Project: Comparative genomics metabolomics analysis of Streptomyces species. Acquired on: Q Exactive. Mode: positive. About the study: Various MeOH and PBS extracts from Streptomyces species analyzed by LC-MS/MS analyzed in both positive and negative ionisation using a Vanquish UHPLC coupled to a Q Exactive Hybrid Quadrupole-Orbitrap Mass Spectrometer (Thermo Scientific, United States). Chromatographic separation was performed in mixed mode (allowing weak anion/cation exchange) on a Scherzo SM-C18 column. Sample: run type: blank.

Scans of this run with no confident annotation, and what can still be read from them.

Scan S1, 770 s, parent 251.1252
81.0704:72[C6H9+ (C6H11NaO4 lost)] 83.0860:38[C6H11+ (C6H9NaO4 lost)] 95.0856:61[C7H11+ (C5H9NaO4 lost)] 97.0650:43[C6H9O+ (C6H11NaO3 lost)] 109.1012:72[C8H13+ (C4H7NaO4 lost)] 119.0857:45[C9H11+ (C3H9NaO4 lost)] 121.1014:65[C9H13+ (C3H7NaO4 lost)] 131.0083:257 139.0760:39[C8H11O2+ (C4H9NaO2 lost)] 145.1012:45[C11H13+ (CH7NaO4 lost)] 163.0731:39[C8H12NaO2+ (C4H8O2 lost)] 193.0836:566[C9H14NaO3+ (C3H6O lost)] 210.0805:56 251.1249:999[C12H20NaO4+ (precursor)]
What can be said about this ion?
C12H20NaO4+; most likely C12H20O4 as [M+Na]+. No structure assigned. Estimated probability 0.84.

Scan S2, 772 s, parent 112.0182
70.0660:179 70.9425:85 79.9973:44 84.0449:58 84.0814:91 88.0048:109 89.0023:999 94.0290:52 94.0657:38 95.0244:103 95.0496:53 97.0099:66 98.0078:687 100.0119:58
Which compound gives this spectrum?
Formula: undetermined. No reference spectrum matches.

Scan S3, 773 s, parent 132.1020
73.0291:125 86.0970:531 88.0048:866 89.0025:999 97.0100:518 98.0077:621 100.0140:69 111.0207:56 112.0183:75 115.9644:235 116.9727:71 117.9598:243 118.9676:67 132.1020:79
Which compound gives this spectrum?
C6H14NO2+; most likely C6H13NO2 as [M+H]+. No structure assigned. Some main peaks are unassigned, so the spectrum may be mixed.

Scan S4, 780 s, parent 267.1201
81.0705:97[C6H9+ (C6H11NaO5 lost)] 95.0863:167[C7H11+ (C5H9NaO5 lost)] 109.1014:99[C8H13+ (C4H7NaO5 lost)] 123.0414:82[C5H8NaO2+ (C7H12O3 lost)] 123.0806:64[C8H11O+ (C4H9NaO4 lost)] 123.1171:67[C9H15+ (C3H5NaO5 lost)] 179.1049:108[C9H16NaO2+ (C3H4O3 lost)] 181.0490:64 193.0840:94[C9H14NaO3+ (C3H6O2 lost)] 209.0786:281[C9H14NaO4+ (C3H6O lost)] 226.0677:195 231.0653:65 249.0757:68 267.1200:999[C12H20NaO5+ (precursor)]
Annotation?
Ion formula probably C12H20NaO5+. Estimated probability 0.58.

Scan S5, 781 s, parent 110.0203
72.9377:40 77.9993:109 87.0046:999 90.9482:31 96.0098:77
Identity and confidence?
Likely magnesium adduct ion: MgC2H4N3O+. A better scan would help confirm this. Estimated probability 0.90.

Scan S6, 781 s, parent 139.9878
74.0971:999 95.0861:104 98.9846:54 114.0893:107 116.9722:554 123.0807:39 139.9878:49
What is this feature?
Likely inorganic or metal-containing ion. A better scan would help confirm this. Estimated probability 0.78.

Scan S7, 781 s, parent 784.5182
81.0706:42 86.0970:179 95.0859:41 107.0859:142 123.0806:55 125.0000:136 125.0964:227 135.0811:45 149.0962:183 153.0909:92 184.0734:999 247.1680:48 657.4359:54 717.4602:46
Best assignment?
By mass alone: 149.0962 C10H13O+, 125.0964 C8H13O+, 123.0806 C8H11O+, 107.0859 C8H11+, 86.0970 C5H12N+. Formula: undetermined. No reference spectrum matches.

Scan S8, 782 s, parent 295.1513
81.0705:70[C6H9+] 90.9772:445 95.0860:87[C7H11+] 123.0418:298[C5H8NaO2+ (C9H16O3 lost)] 123.0805:79[C8H11O+ (C6H13NaO4 lost)] 158.9643:102 167.0444:123 179.0682:222[C8H12NaO3+ (C6H12O2 lost)] 181.0838:100[C8H14NaO3+ (C6H10O2 lost)] 195.0991:219[C9H16NaO3+ (C5H8O2 lost)] 207.0989:79[C10H16NaO3+ (C4H8O2 lost)] 237.1098:515[C11H18NaO4+ (C3H6O lost)] 254.0426:118 295.1515:999[C14H24NaO5+ (precursor)]
Identity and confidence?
Ion formula probably C14H24NaO5+. Estimated probability 0.58.

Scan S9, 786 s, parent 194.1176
107.0495:102[C7H7O+ (C4H9NO lost)] 111.9686:55 129.9791:54 135.0442:949[C8H7O2+ (C3H9N lost)] 171.0134:36 194.1175:999[C11H16NO2+ (precursor)]
Which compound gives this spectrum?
Tentatively (4-carboxyphenyl)methyl-trimethylazanium, C[N+](C)(C)Cc1ccc(C(=O)O)cc1 or a related isomer (C11H16NO2, [M]+). Estimated probability 0.52.
Candidates for C11H16NO2 [M]+, with the chance of each: (4-carboxyphenyl)methyl-trimethylazanium, C[N+](C)(C)Cc1ccc(C(=O)O)cc1 (0.49); (3-carboxyphenyl)methyl-trimethylazanium, C[N+](C)(C)Cc1cccc(C(=O)O)c1 (0.06); not listed (0.45)

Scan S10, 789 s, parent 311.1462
83.0862:150[C6H11+] 91.9188:97 95.0863:123[C7H11+] 97.1016:105[C7H13+] 109.1018:130[C8H13+] 123.0420:590[C5H8NaO2+ (C9H16O4 lost)] 137.0575:213[C6H10NaO2+ (C8H14O4 lost)] 179.0681:156[C8H12NaO3+ (C6H12O3 lost)] 181.0829:260[C8H14NaO3+ (C6H10O3 lost)] 193.0837:162[C9H14NaO3+ (C5H10O3 lost)] 195.0991:105[C9H16NaO3+ (C5H8O3 lost)] 237.1097:566[C11H18NaO4+ (C3H6O2 lost)] 253.1057:96[C11H18NaO5+ (C3H6O lost)] 311.1465:999[C14H24NaO6+ (precursor)]
Best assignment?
C14H24NaO6+; most likely C14H24O6 as [M+Na]+. No structure assigned. Estimated probability 0.83.

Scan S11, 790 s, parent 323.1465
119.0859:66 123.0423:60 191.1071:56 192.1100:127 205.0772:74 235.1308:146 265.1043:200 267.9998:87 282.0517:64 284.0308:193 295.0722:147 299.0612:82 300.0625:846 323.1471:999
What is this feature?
Ion formula C15H24NaO6+; adduct and structure open. A better scan would help confirm this.

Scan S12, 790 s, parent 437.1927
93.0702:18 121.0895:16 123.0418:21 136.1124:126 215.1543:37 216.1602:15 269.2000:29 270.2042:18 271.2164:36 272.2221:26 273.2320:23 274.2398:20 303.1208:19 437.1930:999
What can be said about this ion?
By mass alone: 136.1124 C9H14N+, 93.0702 C7H9+. Formula: undetermined. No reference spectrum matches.

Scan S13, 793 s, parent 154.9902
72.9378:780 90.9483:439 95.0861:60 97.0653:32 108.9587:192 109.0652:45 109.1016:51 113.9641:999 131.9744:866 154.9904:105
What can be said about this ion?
Likely inorganic or metal-containing ion. Estimated probability 0.80.

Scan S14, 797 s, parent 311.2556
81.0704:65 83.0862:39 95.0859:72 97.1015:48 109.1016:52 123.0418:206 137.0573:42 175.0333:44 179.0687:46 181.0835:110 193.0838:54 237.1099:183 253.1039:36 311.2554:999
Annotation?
By mass alone: 109.1016 C8H13+, 97.1015 C7H13+, 95.0859 C7H11+, 81.0704 C6H9+. Formula: undetermined. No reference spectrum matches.

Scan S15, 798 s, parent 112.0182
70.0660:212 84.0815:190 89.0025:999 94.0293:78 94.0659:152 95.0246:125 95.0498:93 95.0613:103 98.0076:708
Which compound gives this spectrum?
Formula: undetermined. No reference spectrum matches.

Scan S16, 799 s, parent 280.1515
174.0551:32 208.1674:999[C11H23NNaO+ (C2O3 lost)] 219.0572:268 220.0605:606 236.1621:293[C12H23NNaO2+ (CO2 lost)] 280.1493:315[C13H23NNaO4+ (precursor)]
Annotation?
C13H23NNaO4+; most likely C13H23NO4 as [M+Na]+. No structure assigned. This ion alone may not settle the call. Estimated probability 0.72.

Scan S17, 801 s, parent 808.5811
71.0736:77 81.0706:141[C6H9+] 83.0861:101[C6H11+] 86.0971:547[C5H12N+] 93.0705:77[C7H9+] 95.0862:109[C7H11+] 97.1017:56[C7H13+] 121.1016:68[C9H13+] 135.1174:53[C10H15+] 146.9818:999[C2H5NaO4P+] 603.5367:98[C39H71O4+] 625.5161:597 749.5093:365[C41H75NaO8P+ (C3H9N lost)] 808.5817:366[C44H84NNaO8P+ (precursor)]
What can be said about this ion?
C44H84NNaO8P+; most likely C44H84NO8P as [M+Na]+. No structure assigned. Class: Glycerophospholipids. Estimated probability 0.71.

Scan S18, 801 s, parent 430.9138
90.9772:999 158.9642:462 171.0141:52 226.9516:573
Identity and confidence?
Likely salt cluster ion: C6H6O12Na7+. Estimated probability 0.84.

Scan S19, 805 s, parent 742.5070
81.0705:300[C6H9+] 93.0704:210[C7H9+] 95.0859:272[C7H11+] 107.0859:720[C8H11+] 123.0807:443[C8H11O+] 125.0964:999[C8H13O+] 149.0962:609[C10H13O+] 153.0910:386[C9H13O2+] 167.1066:287[C10H15O2+] 171.1017:222[C9H15O3+] 601.5178:269 657.4377:530[C39H61O8+ (CH11NO3 lost)] 675.4400:218 742.5168:257[C40H72NO11+ (precursor)]
What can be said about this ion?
[M+NH4]+ of C40H68O11; best candidate, uncertain: Nigericin, COC1CC(CC2CCC(C)C(C(C)C(=O)O)O2)OC2(OC(C)(C3CCC(C)(C4OC(C5OC(O)(CO)C(C)CC5C)CC4C)O3)CC2C)C1C. Estimated probability 0.52.
Candidates for C40H68O11 [M+NH4]+, with the chance of each: Nigericin, COC1CC(CC2CCC(C)C(C(C)C(=O)O)O2)OC2(OC(C)(C3CCC(C)(C4OC(C5OC(O)(CO)C(C)CC5C)CC4C)O3)CC2C)C1C (0.52); Abierixin, COC1CC(CC(O)CCC(C)C=C(C)C(=O)O)OC2(OC(C)(C3CCC(C)(C4OC(C5OC(O)(CO)C(C)CC5C)CC4C)O3)CC2C)C1C (0.12); CC1CC(C)C(O)(CO)OC1C1CC(C)C(C2(C)CCC(C3(C)CC(C)C4(OC(CC5CCC(C)C(C(C)C(=O)O)O5)CC(CO)C4C)O3)O2)O1 (0.04); not listed (0.32)

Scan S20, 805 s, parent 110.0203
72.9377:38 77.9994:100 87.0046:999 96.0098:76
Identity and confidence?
Likely magnesium adduct ion: MgC2H4N3O+. A better scan would help confirm this. Estimated probability 0.90.

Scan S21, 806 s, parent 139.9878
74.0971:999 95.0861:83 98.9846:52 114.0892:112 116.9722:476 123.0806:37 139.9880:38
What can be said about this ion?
Likely inorganic or metal-containing ion. A better scan would help confirm this. Estimated probability 0.78.

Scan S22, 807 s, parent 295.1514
90.9772:433 123.0418:304[C5H8NaO2+ (C9H16O3 lost)] 137.0579:62[C6H10NaO2+ (C8H14O3 lost)] 158.9642:200 167.0445:155 179.0682:220[C8H12NaO3+ (C6H12O2 lost)] 179.1049:64[C9H16NaO2+ (C5H8O3 lost)] 181.0834:95[C8H14NaO3+ (C6H10O2 lost)] 195.0992:202[C9H16NaO3+ (C5H8O2 lost)] 207.0987:76[C10H16NaO3+ (C4H8O2 lost)] 235.1306:91[C12H20NaO3+ (C2H4O2 lost)] 237.1100:519[C11H18NaO4+ (C3H6O lost)] 254.0436:121 295.1517:999[C14H24NaO5+ (precursor)]
What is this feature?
Ion formula probably C14H24NaO5+. Estimated probability 0.58.

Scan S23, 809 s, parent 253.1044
81.0707:101[C6H9+ (C5H9NaO5 lost)] 95.0863:167[C7H11+ (C4H7NaO5 lost)] 109.1017:148[C8H13+ (C3H5NaO5 lost)] 121.0624:172[C6H10NaO+ (C5H8O4 lost)] 123.0418:967[C5H8NaO2+ (C6H10O3 lost)] 123.0805:116[C8H11O+ (C3H7NaO4 lost)] 131.0084:173 137.0574:347[C6H10NaO2+ (C5H8O3 lost)] 179.0677:410[C8H12NaO3+ (C3H6O2 lost)] 184.8887:143 184.9793:231 195.0997:409[C9H16NaO3+ (C2H2O2 lost)] 211.1656:103 253.1047:999[C11H18NaO5+ (precursor)]
Annotation?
C11H18NaO5+; most likely C11H18O5 as [M+Na]+. No structure assigned. Estimated probability 0.72.

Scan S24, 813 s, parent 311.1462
81.0704:203[C6H9+] 83.0861:234[C6H11+] 95.0862:302[C7H11+] 107.0860:134[C8H11+] 109.1015:345[C8H13+] 123.0418:489[C5H8NaO2+ (C9H16O4 lost)] 123.1173:138[C9H15+ (C5H9NaO6 lost)] 151.1480:204[C11H19+ (C3H5NaO6 lost)] 175.0341:147 179.0681:159[C8H12NaO3+ (C6H12O3 lost)] 181.0829:206 193.0840:150[C9H14NaO3+ (C5H10O3 lost)] 237.1097:522[C11H18NaO4+ (C3H6O2 lost)] 311.1464:999[C14H24NaO6+ (precursor)]
Best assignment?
Ion formula probably C14H24NaO6+. Estimated probability 0.71.

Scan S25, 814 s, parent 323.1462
91.0549:65[C7H7+] 95.0860:46[C7H11+] 119.0857:35[C9H11+] 123.0420:47[C5H8NaO2+] 137.0568:32[C6H10NaO2+ (C9H14O4 lost)] 164.1160:36 177.0892:61[C9H14NaO2+ (C6H10O4 lost)] 192.1105:45 235.1293:129 237.1105:36[C11H18NaO4+ (C4H6O2 lost)] 265.1042:203[C12H18NaO5+ (C3H6O lost)] 277.1405:36 295.0711:59 323.1465:999[C15H24NaO6+ (precursor)]
Annotation?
C15H24NaO6+; most likely C15H24O6 as [M+Na]+. No structure assigned. Estimated probability 0.82.

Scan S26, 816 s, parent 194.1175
107.0496:107[C7H7O+ (C4H9NO lost)] 111.9687:58 129.9790:43 135.0442:800[C8H7O2+ (C3H9N lost)] 194.1175:999[C11H16NO2+ (precursor)]
Best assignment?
Tentatively (4-carboxyphenyl)methyl-trimethylazanium, C[N+](C)(C)Cc1ccc(C(=O)O)cc1 or a related isomer (C11H16NO2, [M]+). Estimated probability 0.52.
Candidates for C11H16NO2 [M]+, with the chance of each: (4-carboxyphenyl)methyl-trimethylazanium, C[N+](C)(C)Cc1ccc(C(=O)O)cc1 (0.49); (3-carboxyphenyl)methyl-trimethylazanium, C[N+](C)(C)Cc1cccc(C(=O)O)c1 (0.06); not listed (0.45)

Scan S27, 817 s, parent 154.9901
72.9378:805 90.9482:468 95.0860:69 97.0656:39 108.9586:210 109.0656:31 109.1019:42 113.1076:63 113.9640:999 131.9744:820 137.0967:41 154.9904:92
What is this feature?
Likely inorganic or metal-containing ion. Estimated probability 0.80.

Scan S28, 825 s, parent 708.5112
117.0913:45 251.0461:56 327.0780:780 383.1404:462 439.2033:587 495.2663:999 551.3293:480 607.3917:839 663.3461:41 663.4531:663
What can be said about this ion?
Candidate ion formulas, none certain: C44H71NO4P+, score 0.14. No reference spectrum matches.

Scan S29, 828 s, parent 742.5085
81.0705:244[C6H9+] 93.0702:239[C7H9+] 95.0861:265[C7H11+] 107.0859:786[C8H11+] 123.0807:428[C8H11O+] 125.0964:999[C8H13O+] 149.0962:753[C10H13O+] 153.0909:460[C9H13O2+] 167.1064:379[C10H15O2+] 171.1017:222[C9H15O3+] 461.3268:283[C28H45O5+] 657.4350:628 675.4468:259[C39H63O9+ (CH9NO2 lost)] 742.5129:257[C40H72NO11+ (precursor)]
Best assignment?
[M+NH4]+ of C40H68O11; best candidate, uncertain: Nigericin, COC1CC(CC2CCC(C)C(C(C)C(=O)O)O2)OC2(OC(C)(C3CCC(C)(C4OC(C5OC(O)(CO)C(C)CC5C)CC4C)O3)CC2C)C1C. Estimated probability 0.53.
Candidates for C40H68O11 [M+NH4]+, with the chance of each: Nigericin, COC1CC(CC2CCC(C)C(C(C)C(=O)O)O2)OC2(OC(C)(C3CCC(C)(C4OC(C5OC(O)(CO)C(C)CC5C)CC4C)O3)CC2C)C1C (0.53); Abierixin, COC1CC(CC(O)CCC(C)C=C(C)C(=O)O)OC2(OC(C)(C3CCC(C)(C4OC(C5OC(O)(CO)C(C)CC5C)CC4C)O3)CC2C)C1C (0.12); CC1CC(C)C(O)(CO)OC1C1CC(C)C(C2(C)CCC(C3(C)CC(C)C4(OC(CC5CCC(C)C(C(C)C(=O)O)O5)CC(CO)C4C)O3)O2)O1 (0.04); not listed (0.31)
